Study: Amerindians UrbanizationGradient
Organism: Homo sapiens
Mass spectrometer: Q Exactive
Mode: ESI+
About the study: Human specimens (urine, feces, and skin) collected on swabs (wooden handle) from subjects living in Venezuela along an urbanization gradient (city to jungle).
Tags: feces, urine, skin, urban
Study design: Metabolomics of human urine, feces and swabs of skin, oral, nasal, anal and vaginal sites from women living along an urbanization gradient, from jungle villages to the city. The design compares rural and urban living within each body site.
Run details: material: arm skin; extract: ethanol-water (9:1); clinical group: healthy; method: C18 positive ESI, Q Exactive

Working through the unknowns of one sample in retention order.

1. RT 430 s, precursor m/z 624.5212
big peaks [over 33%]:
183.102 [C10H15O3+]	195.102 [C11H15O3+]	295.190 [C17H27O4+]
mid-size peaks [8 to 33%]:
167.107 [C10H15O2+]	277.180 [C17H25O3+]	153.091 [C9H13O2+]	165.091 [C10H13O2+]	213.112 [C11H17O4+]	151.112 [C10H15O+]	209.118 [C12H17O3+]	149.096 [C10H13O+]	99.044 [C5H7O2+]	125.096	133.101 [C10H13+]	109.101 [C8H13+]	259.169 [C17H23O2+]	125.060 [C7H9O2+]	81.070 [C6H9+]
Result: Best ion formula, uncertain: C37H70NO6+.

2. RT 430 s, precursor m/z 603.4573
big peaks [over 33%]:
603.462 [precursor]	319.188 [C17H28NaO4+]	59.050 [C3H7O+]
mid-size peaks [8 to 33%]:
87.044 [C4H7O2+]	305.172 [C16H26NaO4+]	283.264 [C18H35O2+]	57.070 [C4H9+]	115.076 [C6H11O2+]	71.086 [C5H11+]	117.091 [C6H13O2+]	85.102 [C6H13+]	297.279 [C19H37O2+]
small peaks [up to 8%]:
397.386	95.086 [C7H11+]	147.117 [C11H15+]	291.156 [C15H24NaO4+]	97.101 [C7H13+]	109.101 [C8H13+]
Result: Likely formula C35H64O6 ([M+Na]+, ion C35H64NaO6+).

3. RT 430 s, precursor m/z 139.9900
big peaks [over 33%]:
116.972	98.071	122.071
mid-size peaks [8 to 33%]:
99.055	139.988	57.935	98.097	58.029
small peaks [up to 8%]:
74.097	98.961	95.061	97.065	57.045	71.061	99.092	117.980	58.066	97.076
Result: Unassigned.

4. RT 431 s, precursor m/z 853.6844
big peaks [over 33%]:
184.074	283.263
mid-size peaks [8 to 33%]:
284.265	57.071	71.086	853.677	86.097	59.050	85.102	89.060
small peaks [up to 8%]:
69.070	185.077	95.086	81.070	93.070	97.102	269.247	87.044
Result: Small ions: 89.060 C4H9O2+, 86.097 C5H12N+, 85.102 C6H13+, 71.086 C5H11+, 69.070 C5H9+, 59.050 C3H7O+, 57.071 C4H9+.

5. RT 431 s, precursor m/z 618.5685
big peaks [over 33%]:
283.263 [C18H35O2+]
mid-size peaks [8 to 33%]:
269.248 [C17H33O2+]	255.232 [C16H31O2+]
small peaks [up to 8%]:
284.266	89.060	57.070	59.050	71.086	307.187	85.101	133.086
Result: Likely formula C36H72O6 ([M+NH4]+, ion C36H76NO6+). Class: Fatty Acyls.
Structure candidates for C36H72O6 [M+NH4]+, most likely first: 0.26 2-[2-[2-(2-dodecoxyethoxy)ethoxy]ethoxy]ethyl hexadecanoate, CCCCCCCCCCCCCCCC(=O)OCCOCCOCCOCCOCCCCCCCCCCCC | 0.09 CCCCCCCCCCCCCCCCCCCCCCCCCCCC(=O)OCCOCCOCCOCCO (in silico) | 0.65 not listed

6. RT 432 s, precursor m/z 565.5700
big peaks [over 33%]:
282.279 [C18H36NO+]	310.310 [C20H40NO+]	281.295 [C18H37N2+]
mid-size peaks [8 to 33%]:
309.326 [C20H41N2+]	299.305 [C18H39N2O+]	327.337 [C20H43N2O+]	565.566 [precursor]	264.269 [C18H34N+]
small peaks [up to 8%]:
311.314	283.283	99.044 [C5H7O2+]	89.060	209.118
Result: [M+H]+ of C36H72N2O2; probably N-[2-(hexadecanoylamino)ethyl]octadecanamide, CCCCCCCCCCCCCCCCCC(=O)NCCNC(=O)CCCCCCCCCCCCCCC or a near isomer. Class: Fatty Acyls.
Structure candidates for C36H72N2O2 [M+H]+, most likely first: 0.73 N-[2-(hexadecanoylamino)ethyl]octadecanamide, CCCCCCCCCCCCCCCCCC(=O)NCCNC(=O)CCCCCCCCCCCCCCC | 0.27 not listed

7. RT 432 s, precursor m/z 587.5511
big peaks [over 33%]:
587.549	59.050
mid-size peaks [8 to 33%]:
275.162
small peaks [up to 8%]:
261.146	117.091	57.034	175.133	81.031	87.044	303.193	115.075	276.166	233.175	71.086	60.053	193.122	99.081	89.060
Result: Small ions: 87.044 C4H7O2+, 59.050 C3H7O+, 57.034 C3H5O+.

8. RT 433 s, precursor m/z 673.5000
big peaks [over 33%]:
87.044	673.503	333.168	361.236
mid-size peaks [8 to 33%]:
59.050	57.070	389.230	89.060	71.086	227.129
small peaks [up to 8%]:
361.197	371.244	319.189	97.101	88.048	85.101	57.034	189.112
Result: Small ions: 89.060 C4H9O2+, 87.044 C4H7O2+, 71.086 C5H11+, 59.050 C3H7O+, 57.070 C4H9+. Formula candidates: C36H69N2O9+, score 0.10.

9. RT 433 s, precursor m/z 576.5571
big peaks [over 33%]:
195.123 [C8H19O5+]	89.060	133.086
mid-size peaks [8 to 33%]:
87.044 [C4H7O2+]	151.097 [C6H15O4+]	59.050 [C3H7O+]	177.112	107.070 [C4H11O3+]	291.193
small peaks [up to 8%]:
73.029 [C3H5O2+]	57.070 [C4H9+]	447.348	196.127	292.197
Result: Likely formula C34H70O5 ([M+NH4]+, ion C34H74NO5+).
Structure candidates for C34H70O5 [M+NH4]+, most likely first: 0.17 CCCCCCCCCCCCCCCCCCCCCCCCCCOCCOCCOCCOCCO (in silico) | 0.07 CCCCCCCCCCCCCOCCOCCOCCOCCOCCCCCCCCCCCCC | 0.76 not listed

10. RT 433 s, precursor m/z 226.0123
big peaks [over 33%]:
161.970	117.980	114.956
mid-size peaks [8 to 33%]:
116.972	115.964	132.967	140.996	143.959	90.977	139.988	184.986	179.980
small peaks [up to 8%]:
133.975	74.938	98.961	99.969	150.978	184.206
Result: Likely inorganic or metal-containing ion.

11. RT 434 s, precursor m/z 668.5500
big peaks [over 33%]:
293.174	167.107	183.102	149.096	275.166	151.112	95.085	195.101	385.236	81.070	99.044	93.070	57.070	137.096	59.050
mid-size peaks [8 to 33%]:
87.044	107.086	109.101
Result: Small ions: 151.112 C10H15O+, 149.096 C10H13O+, 137.096 C9H13O+, 109.101 C8H13+, 107.086 C8H11+, 95.085 C7H11+, 93.070 C7H9+, 87.044 C4H7O2+, 81.070 C6H9+, 59.050 C3H7O+, 57.070 C4H9+. Formula candidates: C39H74NO7+, score 0.18.

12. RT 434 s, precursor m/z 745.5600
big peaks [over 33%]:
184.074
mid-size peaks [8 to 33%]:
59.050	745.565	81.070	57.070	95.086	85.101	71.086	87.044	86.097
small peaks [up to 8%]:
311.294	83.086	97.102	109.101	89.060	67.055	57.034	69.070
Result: Small ions: 109.101 C8H13+, 97.102 C7H13+, 95.086 C7H11+, 89.060 C4H9O2+, 87.044 C4H7O2+, 86.097 C5H12N+, 85.101 C6H13+, 83.086 C6H11+, 81.070 C6H9+, 71.086 C5H11+, 67.055 C5H7+, 59.050 C3H7O+, 57.070 C4H9+.

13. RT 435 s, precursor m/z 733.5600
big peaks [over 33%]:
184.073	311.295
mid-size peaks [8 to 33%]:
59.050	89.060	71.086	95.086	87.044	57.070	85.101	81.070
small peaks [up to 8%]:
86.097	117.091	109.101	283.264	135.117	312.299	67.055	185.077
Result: Small ions: 95.086 C7H11+, 89.060 C4H9O2+, 87.044 C4H7O2+, 86.097 C5H12N+, 85.101 C6H13+, 81.070 C6H9+, 71.086 C5H11+, 59.050 C3H7O+, 57.070 C4H9+. Possible markers: 89.060 (polyethylene glycol unit).

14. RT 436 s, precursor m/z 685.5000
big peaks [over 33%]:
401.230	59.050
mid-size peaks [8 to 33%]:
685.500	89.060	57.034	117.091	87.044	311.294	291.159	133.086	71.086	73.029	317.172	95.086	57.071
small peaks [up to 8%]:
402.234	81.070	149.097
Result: Small ions: 149.097 C10H13O+, 95.086 C7H11+, 89.060 C4H9O2+, 87.044 C4H7O2+, 81.070 C6H9+, 73.029 C3H5O2+, 71.086 C5H11+, 59.050 C3H7O+, 57.071 C4H9+, 57.034 C3H5O+. Possible markers: 89.060 (polyethylene glycol unit). Formula candidates: C37H69N2O9+, score 0.14.

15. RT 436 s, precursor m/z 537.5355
big peaks [over 33%]:
282.279 [C18H36NO+]
mid-size peaks [8 to 33%]:
281.295 [C18H37N2+]	299.305 [C18H39N2O+]
small peaks [up to 8%]:
99.044 [C5H7O2+]	262.253 [C18H32N+]	283.284	264.268 [C18H34N+]	133.101 [C10H13+]	537.537 [precursor]	175.112	193.123	157.101
Result: [M+H]+ of C34H68N2O2; a weak lead is N-[2-(hexadecanoylamino)ethyl]hexadecanamide, CCCCCCCCCCCCCCCC(=O)NCCNC(=O)CCCCCCCCCCCCCCC or something close to it. Class: Fatty Acyls.
Structure candidates for C34H68N2O2 [M+H]+, most likely first: 0.66 N-[2-(hexadecanoylamino)ethyl]hexadecanamide, CCCCCCCCCCCCCCCC(=O)NCCNC(=O)CCCCCCCCCCCCCCC | 0.34 not listed

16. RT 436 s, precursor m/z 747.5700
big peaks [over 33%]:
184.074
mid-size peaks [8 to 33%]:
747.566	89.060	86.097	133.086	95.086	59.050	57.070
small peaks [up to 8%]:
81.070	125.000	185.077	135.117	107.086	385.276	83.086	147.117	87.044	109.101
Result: Small ions: 95.086 C7H11+, 89.060 C4H9O2+, 86.097 C5H12N+, 81.070 C6H9+, 59.050 C3H7O+, 57.070 C4H9+.

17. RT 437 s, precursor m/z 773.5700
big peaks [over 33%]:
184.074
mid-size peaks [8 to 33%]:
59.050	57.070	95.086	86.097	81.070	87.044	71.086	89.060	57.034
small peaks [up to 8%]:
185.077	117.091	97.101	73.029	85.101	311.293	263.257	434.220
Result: Small ions: 97.101 C7H13+, 95.086 C7H11+, 89.060 C4H9O2+, 87.044 C4H7O2+, 86.097 C5H12N+, 85.101 C6H13+, 81.070 C6H9+, 73.029 C3H5O2+, 71.086 C5H11+, 59.050 C3H7O+, 57.070 C4H9+, 57.034 C3H5O+.

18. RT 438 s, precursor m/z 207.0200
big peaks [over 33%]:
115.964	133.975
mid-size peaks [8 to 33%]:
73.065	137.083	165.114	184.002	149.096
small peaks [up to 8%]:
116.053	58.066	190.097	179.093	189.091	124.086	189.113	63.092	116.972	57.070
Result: No confident match or formula.

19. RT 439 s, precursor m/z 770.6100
big peaks [over 33%]:
262.253 [C18H32N+]
mid-size peaks [8 to 33%]:
89.060	184.073 [C9H12O4+•]	95.086 [C7H11+]	81.070 [C6H9+]	311.295 [C20H39O2+]	57.070 [C4H9+]	280.263 [C18H34NO+]	71.086 [C5H11+]	572.542 [C38H70NO2+]	97.101 [C7H13+]
small peaks [up to 8%]:
109.101 [C8H13+]	121.101	67.055 [C5H7+]	263.256	133.086	85.101 [C6H13+]	135.117 [C10H15+]
Result: Likely formula C44H83NO9 ([M+H]+, ion C44H84NO9+).

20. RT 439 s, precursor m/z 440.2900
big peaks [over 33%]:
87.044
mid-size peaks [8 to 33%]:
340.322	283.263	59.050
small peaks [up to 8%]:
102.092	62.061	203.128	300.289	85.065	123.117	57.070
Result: Small ions: 102.092 C5H12NO+, 87.044 C4H7O2+, 62.061 C2H8NO+, 59.050 C3H7O+. Formula candidates: C24H43NO4P+, score 0.29.

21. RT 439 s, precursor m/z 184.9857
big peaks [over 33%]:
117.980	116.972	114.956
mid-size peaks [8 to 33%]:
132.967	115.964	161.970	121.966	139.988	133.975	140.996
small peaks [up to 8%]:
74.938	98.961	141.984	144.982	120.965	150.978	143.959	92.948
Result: Likely inorganic or metal-containing ion.

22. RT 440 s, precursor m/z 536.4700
big peaks [over 33%]:
111.044 [C6H7O2+]	161.096 [C11H13O+]	179.107 [C11H15O2+]	133.101 [C10H13+]
mid-size peaks [8 to 33%]:
282.279 [C18H36NO+]	107.086 [C8H11+]	264.269 [C18H34N+]	93.070 [C7H9+]	281.296	81.070 [C6H9+]	105.070 [C8H9+]	143.086 [C11H11+]	97.029 [C5H5O2+]
small peaks [up to 8%]:
299.305	151.112 [C10H15O+]	447.349	121.101	123.117 [C9H15+]
Result: Best ion formula, uncertain: C33H62NO4+.

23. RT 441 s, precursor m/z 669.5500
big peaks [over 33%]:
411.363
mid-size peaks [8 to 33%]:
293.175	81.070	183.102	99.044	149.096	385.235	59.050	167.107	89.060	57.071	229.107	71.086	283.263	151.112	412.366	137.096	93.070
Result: Small ions: 151.112 C10H15O+, 137.096 C9H13O+, 99.044 C5H7O2+, 93.070 C7H9+, 89.060 C4H9O2+, 81.070 C6H9+, 71.086 C5H11+, 59.050 C3H7O+, 57.071 C4H9+. Possible markers: 89.060 (polyethylene glycol unit).

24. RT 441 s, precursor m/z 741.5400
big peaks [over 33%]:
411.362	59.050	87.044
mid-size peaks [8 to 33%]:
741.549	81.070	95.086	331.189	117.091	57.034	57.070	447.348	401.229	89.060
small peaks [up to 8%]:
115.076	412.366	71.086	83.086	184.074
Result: Small ions: 115.076 C6H11O2+, 95.086 C7H11+, 89.060 C4H9O2+, 87.044 C4H7O2+, 83.086 C6H11+, 81.070 C6H9+, 71.086 C5H11+, 59.050 C3H7O+, 57.070 C4H9+, 57.034 C3H5O+.

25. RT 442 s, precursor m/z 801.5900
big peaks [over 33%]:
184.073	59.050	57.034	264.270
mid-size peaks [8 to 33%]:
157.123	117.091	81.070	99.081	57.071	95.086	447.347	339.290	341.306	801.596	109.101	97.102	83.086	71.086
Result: Small ions: 157.123 C9H17O2+, 117.091 C6H13O2+, 109.101 C8H13+, 97.102 C7H13+, 95.086 C7H11+, 83.086 C6H11+, 81.070 C6H9+, 71.086 C5H11+, 59.050 C3H7O+, 57.071 C4H9+, 57.034 C3H5O+.
